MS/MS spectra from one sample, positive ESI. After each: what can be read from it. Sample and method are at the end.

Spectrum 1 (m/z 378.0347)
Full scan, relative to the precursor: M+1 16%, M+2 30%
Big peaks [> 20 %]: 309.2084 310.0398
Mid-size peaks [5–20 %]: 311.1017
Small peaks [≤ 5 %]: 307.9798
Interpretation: Reads as inorganic or metal-containing ion. A better scan would help confirm this. Retention 18.1 min. Collision energy 35.

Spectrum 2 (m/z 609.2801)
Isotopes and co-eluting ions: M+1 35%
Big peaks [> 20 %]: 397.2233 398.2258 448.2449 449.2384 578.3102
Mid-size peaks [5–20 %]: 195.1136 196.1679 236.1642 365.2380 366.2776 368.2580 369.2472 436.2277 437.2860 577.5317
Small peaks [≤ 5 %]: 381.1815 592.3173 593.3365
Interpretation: Tentative composition C33H41N2O9+. A better scan would help confirm this. Retention 18.1 min. Collision energy 35.
Peak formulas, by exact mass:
- 195.1136 C10H15N2O2+
- 196.1679 C12H22NO+
- 236.1642 C14H22NO2+
- 366.2776 C25H36NO+
- 368.2580 C24H34NO2+
- 397.2233 C21H33O7+
- 436.2277 C30H30NO2+
- 437.2860 C32H37O+

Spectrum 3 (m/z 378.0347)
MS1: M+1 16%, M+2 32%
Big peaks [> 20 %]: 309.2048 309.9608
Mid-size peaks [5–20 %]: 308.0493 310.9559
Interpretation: Reads as inorganic or metal-containing ion. A better scan would help confirm this. Retention 18.2 min. Collision energy 35.

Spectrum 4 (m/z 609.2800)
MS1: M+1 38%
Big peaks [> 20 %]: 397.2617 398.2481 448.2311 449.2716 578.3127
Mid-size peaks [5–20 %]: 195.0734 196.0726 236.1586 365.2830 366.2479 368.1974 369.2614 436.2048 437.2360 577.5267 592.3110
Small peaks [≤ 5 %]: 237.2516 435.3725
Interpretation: [M+H]+ of C33H40N2O9; probably Reserpine, COC(=O)C1C2CC3c4[nH]c5cc(OC)ccc5c4CCN3CC2CC(OC(=O)c2cc(OC)c(OC)c(OC)c2)C1OC or a near isomer. A better scan would help confirm this. Retention 18.2 min. Collision energy 35.
Possible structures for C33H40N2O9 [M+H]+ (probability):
- Reserpine, COC(=O)C1C2CC3c4[nH]c5cc(OC)ccc5c4CCN3CC2CC(OC(=O)c2cc(OC)c(OC)c(OC)c2)C1OC, p=26%
- Methoserpidine, COC(=O)C1C2CC3c4[nH]c5ccc(OC)cc5c4CCN3CC2CC(OC(=O)c2cc(OC)c(OC)c(OC)c2)C1OC, p=12%
- COC(=O)C1=C(OC)C(OC(=O)c2cc(OC)c(OC)c(OC)c2)CC2CN3CCC4c5ccc(OC)cc5NC4C3CC12, p=3%
- none of these, p=59%
Peak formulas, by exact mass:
- 398.2481 C28H32NO+

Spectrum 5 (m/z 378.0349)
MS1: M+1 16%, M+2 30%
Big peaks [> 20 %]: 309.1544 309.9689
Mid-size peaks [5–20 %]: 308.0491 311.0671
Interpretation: Reads as inorganic or metal-containing ion. A better scan would help confirm this. Retention 18.2 min. Collision energy 35.

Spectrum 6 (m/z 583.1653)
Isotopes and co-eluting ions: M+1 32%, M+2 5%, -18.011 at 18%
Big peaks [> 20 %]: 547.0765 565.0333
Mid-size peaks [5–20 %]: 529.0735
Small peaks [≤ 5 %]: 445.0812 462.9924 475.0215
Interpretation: Tentative composition C26H31O15+. This ion alone may not settle the call. Much of the strong signal is not assigned to this ion. Retention 18.2 min. Collision energy 35.

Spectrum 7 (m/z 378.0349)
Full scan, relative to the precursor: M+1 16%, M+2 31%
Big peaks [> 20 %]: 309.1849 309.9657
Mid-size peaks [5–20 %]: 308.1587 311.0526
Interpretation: Reads as inorganic or metal-containing ion. A better scan would help confirm this. Retention 18.2 min. Collision energy 35.

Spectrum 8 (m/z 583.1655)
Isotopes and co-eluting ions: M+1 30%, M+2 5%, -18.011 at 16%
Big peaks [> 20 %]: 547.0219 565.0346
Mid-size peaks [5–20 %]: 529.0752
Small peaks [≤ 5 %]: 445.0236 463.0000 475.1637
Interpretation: Tentative composition C26H31O15+. This ion alone may not settle the call. Much of the strong signal is not assigned to this ion. Retention 18.2 min. Collision energy 35.

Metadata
Listed for the study as a whole: Jatropha curcas, blank sample
Mass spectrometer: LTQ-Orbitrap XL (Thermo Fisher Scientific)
This injection: dev stage: stage 3; organism: Jatropha curcas; isolate: KDRI2022_SE15_JC0003
Dataset: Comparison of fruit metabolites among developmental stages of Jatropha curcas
